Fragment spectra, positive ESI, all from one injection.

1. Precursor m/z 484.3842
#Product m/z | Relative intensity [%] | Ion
89.060 | 100 | C4H9O2+
133.086 | 44 | C6H13O3+
85.101 | 25 | C6H13+
57.070 | 19 | C4H9+
71.086 | 18 | C5H11+
177.112 | 15 | C8H17O4+
467.359 | 6 | C24H51O8+ (NH3 lost)
229.217 | 6 | C14H29O2+
117.091 | 5 | C6H13O2+
73.065 | 5 | C4H9O+
Which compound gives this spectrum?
Tentatively CCCCCCCCCCOCCOCCOCCOCCOCCOCCOCCO or a related isomer (C24H50O8, [M+NH4]+). Class: Organooxygen compounds. Confidence 0.68. RT = 379 s.
Chance of each structure for C24H50O8 [M+NH4]+: CCCCCCCCCCOCCOCCOCCOCCOCCOCCOCCO, p=0.68; not listed, p=0.32

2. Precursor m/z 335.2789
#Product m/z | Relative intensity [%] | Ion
89.060 | 100 | 
71.086 | 28 | C5H11+
133.086 | 28 | 
85.101 | 25 | C6H13+
57.070 | 21 | C4H9+
195.123 | 11 | C8H19O5+
107.070 | 6 | C4H11O3+
335.280 | 5 | C18H39O5+ precursor
83.086 | 4 | 
151.097 | 4 | 
Which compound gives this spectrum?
Tentatively 2-[2-[2-(2-decoxyethoxy)ethoxy]ethoxy]ethanol, CCCCCCCCCCOCCOCCOCCOCCO or a related isomer (C18H38O5, [M+H]+). Class: Organooxygen compounds. Confidence 0.70. RT = 379 s.
Chance of each structure for C18H38O5 [M+H]+: 2-[2-[2-(2-decoxyethoxy)ethoxy]ethoxy]ethanol, CCCCCCCCCCOCCOCCOCCOCCO, p=0.70; not listed, p=0.30

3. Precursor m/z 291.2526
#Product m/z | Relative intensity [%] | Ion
89.060 | 100 | 
71.086 | 31 | C5H11+
85.101 | 31 | C6H13+
57.070 | 23 | C4H9+
151.097 | 19 | C6H15O4+
133.086 | 14 | 
107.071 | 4 | C4H11O3+
90.063 | 2 | 
What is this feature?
Tentatively 2-[2-(2-decoxyethoxy)ethoxy]ethanol, CCCCCCCCCCOCCOCCOCCO or a related isomer (C16H34O4, [M+H]+). Confidence 0.54. RT = 379 s.
Chance of each structure for C16H34O4 [M+H]+: 2-[2-(2-decoxyethoxy)ethoxy]ethanol, CCCCCCCCCCOCCOCCOCCO, p=0.54; 2-[2-(2-decan-2-yloxyethoxy)ethoxy]ethanol, CCCCCCCCC(C)OCCOCCOCCO, p=0.04; not listed, p=0.42

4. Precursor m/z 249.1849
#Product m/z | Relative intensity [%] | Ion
249.185 | 100 | C16H25O2+ precursor
193.122 | 74 | C12H17O2+ from *c1cc(C(C)=O)cc(C(C)(C)C)c1O
57.070 | 19 | C4H9+ from *C(C)(C)C
137.059 | 9 | C8H9O2+
194.125 | 5 | 
161.095 | 5 | C11H13O+ (C5H12O lost)
140.962 | 4 | 
79.054 | 4 | C6H7+
Annotation?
Likely 3',5'-Bis(tert-butyl)-4'-hydroxyacetophenone, CC(=O)c1cc(C(C)(C)C)c(O)c(C(C)(C)C)c1 (C16H24O2, [M+H]+). Confidence 0.75. RT = 381 s.
Chance of each structure for C16H24O2 [M+H]+: 3',5'-Bis(tert-butyl)-4'-hydroxyacetophenone, CC(=O)c1cc(C(C)(C)C)c(O)c(C(C)(C)C)c1, p=0.75; 1-(3,5-ditert-butyl-2-hydroxyphenyl)ethanone, CC(=O)c1cc(C(C)(C)C)cc(C(C)(C)C)c1O, p=0.03; 7-tert-butyl-2,2,8-trimethyl-3,4-dihydrochromen-6-ol, Cc1c2c(cc(O)c1C(C)(C)C)CCC(C)(C)O2, p=0.03; not listed, p=0.19

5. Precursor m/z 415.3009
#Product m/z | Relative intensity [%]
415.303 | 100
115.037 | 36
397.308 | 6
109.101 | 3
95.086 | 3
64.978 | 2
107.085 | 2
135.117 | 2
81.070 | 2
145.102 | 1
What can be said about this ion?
Small ions: 109.101 C8H13+, 95.086 C7H11+. RT = 382 s

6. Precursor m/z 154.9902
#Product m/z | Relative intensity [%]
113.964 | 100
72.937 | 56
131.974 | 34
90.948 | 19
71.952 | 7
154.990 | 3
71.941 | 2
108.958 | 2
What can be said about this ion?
Reads as inorganic or metal-containing ion. Confidence 0.80. RT = 388 s

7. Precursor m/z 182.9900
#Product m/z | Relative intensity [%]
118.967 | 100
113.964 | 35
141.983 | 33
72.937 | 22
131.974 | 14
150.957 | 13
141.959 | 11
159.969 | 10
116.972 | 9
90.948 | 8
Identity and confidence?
Reads as inorganic or metal-containing ion. Confidence 0.80. RT = 388 s

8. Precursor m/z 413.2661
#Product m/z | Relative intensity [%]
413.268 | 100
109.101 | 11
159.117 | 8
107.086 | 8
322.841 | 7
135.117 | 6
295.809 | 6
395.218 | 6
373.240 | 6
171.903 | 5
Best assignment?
C24H38NaO4+; most likely C24H38O4 as [M+Na]+. No structure assigned. RT = 390 s

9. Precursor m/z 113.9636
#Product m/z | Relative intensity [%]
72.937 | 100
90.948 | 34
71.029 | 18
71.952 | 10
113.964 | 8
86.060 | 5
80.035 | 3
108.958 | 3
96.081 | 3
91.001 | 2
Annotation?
Probably not a sample metabolite as such: iron adduct ion, FeC2H4NO+. Confidence 0.97. RT = 390 s

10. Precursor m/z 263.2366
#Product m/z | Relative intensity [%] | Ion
263.237 | 100 | C18H31O+ precursor
95.085 | 63 | C7H11+
81.070 | 45 | C6H9+
245.226 | 40 | C18H29+ (H2O lost)
109.101 | 38 | C8H13+
64.978 | 22 | 
107.086 | 21 | C8H11+
67.055 | 20 | C5H7+
121.101 | 13 | C9H13+
123.117 | 13 | C9H15+
Which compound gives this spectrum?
Ion formula C18H31O+; adduct and structure open. Class: Fatty Acyls. Confidence 1.00. RT = 393 s

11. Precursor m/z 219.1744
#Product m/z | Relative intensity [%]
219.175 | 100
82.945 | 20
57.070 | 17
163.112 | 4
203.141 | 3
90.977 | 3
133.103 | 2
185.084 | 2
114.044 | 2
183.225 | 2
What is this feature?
Ion formula C15H23O+; adduct and structure open. This scan alone may not settle the call. RT = 396 s

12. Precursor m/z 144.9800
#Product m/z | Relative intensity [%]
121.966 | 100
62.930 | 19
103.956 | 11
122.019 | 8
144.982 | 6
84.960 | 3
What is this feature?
Reads as inorganic or metal-containing ion. Confidence 0.80. RT = 397 s

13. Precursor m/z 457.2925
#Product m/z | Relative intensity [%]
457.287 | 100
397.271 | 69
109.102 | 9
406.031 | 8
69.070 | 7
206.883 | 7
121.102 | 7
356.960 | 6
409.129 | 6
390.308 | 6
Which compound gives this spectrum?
Neutral losses: C2H4O2 to 397.271. Small ions: 121.102 C9H13+, 109.102 C8H13+, 69.070 C5H9+. RT = 398 s

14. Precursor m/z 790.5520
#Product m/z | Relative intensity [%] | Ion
227.201 | 100 | C14H27O2+
89.060 | 23 | C4H9O2+
133.086 | 12 | C6H13O3+
228.204 | 5 | 
774.832 | 4 | 
779.589 | 4 | 
414.227 | 3 | 
407.254 | 3 | 
175.861 | 3 | 
177.113 | 3 | 
What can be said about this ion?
[M+NH4]+ of C38H76O15; probably CCCCCCCCCCCC(=O)OCCOCCOCCOCCOCCOCCOCCOCCOCCOCCOCCOCCOCCO or a near isomer. Class: Fatty Acyls. Confidence 0.71. RT = 399 s.
Chance of each structure for C38H76O15 [M+NH4]+: CCCCCCCCCCCC(=O)OCCOCCOCCOCCOCCOCCOCCOCCOCCOCCOCCOCCOCCO, p=0.71; not listed, p=0.29

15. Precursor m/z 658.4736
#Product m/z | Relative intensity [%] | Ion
227.201 | 100 | C14H27O2+
89.060 | 12 | C4H9O2+
133.086 | 10 | C6H13O3+
228.204 | 7 | 
What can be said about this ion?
Tentatively CCCCCCCCCCCC(=O)OCCOCCOCCOCCOCCOCCOCCOCCOCCOCCO or a related isomer (C32H64O12, [M+NH4]+). Confidence 0.67. RT = 402 s.
Chance of each structure for C32H64O12 [M+NH4]+: CCCCCCCCCCCC(=O)OCCOCCOCCOCCOCCOCCOCCOCCOCCOCCO, p=0.67; not listed, p=0.33

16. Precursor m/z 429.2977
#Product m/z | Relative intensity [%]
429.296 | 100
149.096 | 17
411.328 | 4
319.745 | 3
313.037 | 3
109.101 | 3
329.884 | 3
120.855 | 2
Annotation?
Small ions: 149.096 C10H13O+, 109.101 C8H13+. RT = 402 s

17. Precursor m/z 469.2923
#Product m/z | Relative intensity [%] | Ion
155.010 | 100 | C3H8O5P+
429.297 | 47 | 
98.984 | 44 | H4O4P+
229.048 | 15 | C6H14O7P+
173.022 | 13 | C3H10O6P+
83.086 | 5 | C6H11+
97.101 | 5 | C7H13+
57.070 | 4 | 
69.070 | 4 | 
95.086 | 3 | 
What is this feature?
Likely the lipid LPG O-16:1 (C22H45O8P, [M+H]+). Confidence 0.90. RT = 403 s

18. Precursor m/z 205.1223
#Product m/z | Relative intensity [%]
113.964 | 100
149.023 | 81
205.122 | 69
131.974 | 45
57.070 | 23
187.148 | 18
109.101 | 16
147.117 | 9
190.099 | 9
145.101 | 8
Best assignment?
Ion formula probably C13H17O2+. Some main peaks are unassigned, so the spectrum may be mixed. RT = 403 s

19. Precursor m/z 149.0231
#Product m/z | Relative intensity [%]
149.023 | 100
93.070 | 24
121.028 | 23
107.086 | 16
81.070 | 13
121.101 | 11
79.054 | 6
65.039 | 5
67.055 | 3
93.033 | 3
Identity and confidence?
Ion formula C8H5O3+; adduct and structure open. Possibly formed in the source. RT = 405 s

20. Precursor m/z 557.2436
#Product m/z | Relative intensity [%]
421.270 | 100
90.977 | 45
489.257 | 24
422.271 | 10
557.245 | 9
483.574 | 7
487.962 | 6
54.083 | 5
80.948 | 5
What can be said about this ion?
Unassigned. RT = 406 s

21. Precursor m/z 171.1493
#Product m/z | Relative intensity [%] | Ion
171.149 | 100 | C9H19N2O+ precursor
89.071 | 86 | C3H9N2O+ (C6H10 lost)
72.045 | 58 | C3H6NO+ (C6H13N lost)
148.977 | 37 | 
72.937 | 16 | 
83.086 | 16 | C6H11+ (C3H8N2O lost)
88.953 | 14 | 
130.967 | 12 | 
125.961 | 5 | 
129.959 | 4 | 
Best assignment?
[M+H]+ of C9H18N2O; best candidate, uncertain: 3-Cyclohexyl-1,1-dimethylurea, CN(C)C(=O)NC1CCCCC1. Confidence 0.58. RT = 407 s.
Chance of each structure for C9H18N2O [M+H]+: 3-Cyclohexyl-1,1-dimethylurea, CN(C)C(=O)NC1CCCCC1, p=0.58; not listed, p=0.42

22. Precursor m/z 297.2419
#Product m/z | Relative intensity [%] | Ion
81.070 | 100 | C6H9+
279.231 | 96 | C18H31O2+ (H2O lost)
232.927 | 85 | 
93.070 | 71 | C7H9+
95.086 | 65 | C7H11+
69.070 | 64 | C5H9+
121.101 | 40 | C9H13+
261.220 | 35 | 
67.055 | 35 | C5H7+
139.112 | 28 | C9H15O+
Best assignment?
Ion formula C18H33O3+; adduct and structure open. Confidence 0.99. RT = 408 s

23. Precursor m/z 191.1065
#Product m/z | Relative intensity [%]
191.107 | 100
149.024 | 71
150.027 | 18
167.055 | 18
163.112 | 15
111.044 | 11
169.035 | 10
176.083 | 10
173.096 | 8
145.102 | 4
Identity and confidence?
Ion formula probably C12H15O2+. This scan alone may not settle the call. RT = 408 s

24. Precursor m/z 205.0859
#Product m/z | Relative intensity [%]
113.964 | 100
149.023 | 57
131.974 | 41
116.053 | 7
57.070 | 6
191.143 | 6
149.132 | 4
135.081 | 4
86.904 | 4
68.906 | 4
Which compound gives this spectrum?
Ion formula C12H13O3+; adduct and structure open. Some main peaks are unassigned, so the spectrum may be mixed. RT = 409 s

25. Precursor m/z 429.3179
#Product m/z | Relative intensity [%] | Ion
429.320 | 100 | C22H46NaO6+ precursor
309.279 | 59 | C20H37O2+
115.037 | 45 | C3H8NaO3+
310.282 | 21 | 
149.096 | 6 | C10H13O+
69.070 | 6 | C5H9+
95.086 | 4 | C7H11+
97.101 | 3 | C7H13+
81.070 | 2 | 
83.086 | 2 | 
Best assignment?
Ion formula C22H46NaO6+; adduct and structure open. This scan alone may not settle the call. Confidence 0.91. RT = 409 s

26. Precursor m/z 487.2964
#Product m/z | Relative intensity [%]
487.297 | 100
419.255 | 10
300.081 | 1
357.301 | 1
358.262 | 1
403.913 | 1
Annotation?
Ion formula probably C26H44N2NaO3S+. This ion alone may not settle the call. RT = 413 s

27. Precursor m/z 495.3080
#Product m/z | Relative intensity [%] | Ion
155.011 | 100 | C3H8O5P+
98.984 | 63 | H4O4P+
173.021 | 22 | C3H10O6P+
229.048 | 13 | C6H14O7P+
97.101 | 7 | C7H13+
109.102 | 5 | C8H13+
95.086 | 5 | C7H11+
431.249 | 5 | 
449.256 | 4 | 
81.070 | 4 | 
Best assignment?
C24H48O8P+; most likely C24H47O8P as [M+H]+. No structure assigned. Class: Glycerophospholipids. Confidence 0.99. RT = 414 s

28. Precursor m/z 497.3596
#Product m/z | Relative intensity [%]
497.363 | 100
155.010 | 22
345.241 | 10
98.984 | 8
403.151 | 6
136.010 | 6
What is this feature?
Ion formula probably C30H50NaO4+. This scan alone may not settle the call. Confidence 0.77. RT = 415 s.
Chance of each structure for C30H50O4 [M+Na]+: Bryodulcosigenin, CC(CCC(O)C(C)(C)O)C1CCC2(C)C3CC=C4C(CCC(O)C4(C)C)C3(C)C(=O)CC12C, p=0.28; not listed, p=0.72

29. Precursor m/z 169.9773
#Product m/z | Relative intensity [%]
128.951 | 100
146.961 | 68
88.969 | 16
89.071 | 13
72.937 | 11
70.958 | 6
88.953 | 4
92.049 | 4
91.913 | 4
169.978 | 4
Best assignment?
Reads as inorganic or metal-containing ion. Confidence 0.80. RT = 416 s

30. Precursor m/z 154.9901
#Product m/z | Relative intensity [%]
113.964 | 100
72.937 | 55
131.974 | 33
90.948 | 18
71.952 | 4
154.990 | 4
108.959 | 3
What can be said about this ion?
Reads as inorganic or metal-containing ion. Confidence 0.80. RT = 418 s

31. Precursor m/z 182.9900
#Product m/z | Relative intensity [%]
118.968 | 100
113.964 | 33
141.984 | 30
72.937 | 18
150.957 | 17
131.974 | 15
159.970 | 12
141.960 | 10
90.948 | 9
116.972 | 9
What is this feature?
Reads as inorganic or metal-containing ion. Confidence 0.80. RT = 418 s

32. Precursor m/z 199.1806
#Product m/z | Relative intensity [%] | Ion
74.097 | 100 | C4H12N+
91.054 | 58 | C7H7+
117.960 | 57 | 
90.977 | 50 | 
199.181 | 33 | C11H23N2O+ precursor
100.076 | 31 | C5H10NO+ (C6H13N lost)
158.155 | 22 | C9H20NO+ (C2H3N lost)
116.962 | 22 | 
135.970 | 19 | 
92.058 | 6 | 
Which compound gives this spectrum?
Ion formula probably C11H23N2O+. Class: Organic carbonic acids and derivatives. Confidence 0.61. RT = 423 s.
Chance of each structure for C11H22N2O [M+H]+: 3-cyclohexyl-1,1-diethylurea, CCN(CC)C(=O)NC1CCCCC1, p=0.49; not listed, p=0.51

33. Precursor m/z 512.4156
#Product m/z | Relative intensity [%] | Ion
89.060 | 100 | C4H9O2+
133.086 | 65 | C6H13O3+
57.070 | 34 | C4H9+
71.086 | 29 | C5H11+
177.114 | 9 | 
85.101 | 7 | C6H13+
97.101 | 6 | C7H13+
236.984 | 5 | 
421.737 | 5 | 
135.054 | 5 | 
Identity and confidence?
Tentatively Dodecylheptaglycol, CCCCCCCCCCCCOCCOCCOCCOCCOCCOCCOCCO or a related isomer (C26H54O8, [M+NH4]+). Class: Organooxygen compounds. Confidence 0.52. RT = 425 s.
Chance of each structure for C26H54O8 [M+NH4]+: Dodecylheptaglycol, CCCCCCCCCCCCOCCOCCOCCOCCOCCOCCOCCO, p=0.52; not listed, p=0.48

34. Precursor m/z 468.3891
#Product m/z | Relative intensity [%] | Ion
89.060 | 100 | 
70.065 | 50 | 
133.086 | 42 | 
57.070 | 27 | C4H9+
71.086 | 19 | C5H11+
85.101 | 10 | C6H13+
177.112 | 7 | 
308.293 | 6 | 
336.288 | 6 | C21H38NO2+
378.966 | 6 | 
Annotation?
Ion formula probably C24H54NO7+. Confidence 0.74. RT = 427 s

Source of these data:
Organism or sample type: Rattus norvegicus
Acquired on: Q Exactive
Preparation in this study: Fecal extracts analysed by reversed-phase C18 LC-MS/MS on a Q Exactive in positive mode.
Treatment: prebiotic diet
Setting: chronic disruption of rhythms
Material: feces
Title: ONR Primary - Rat - fecal
Accession: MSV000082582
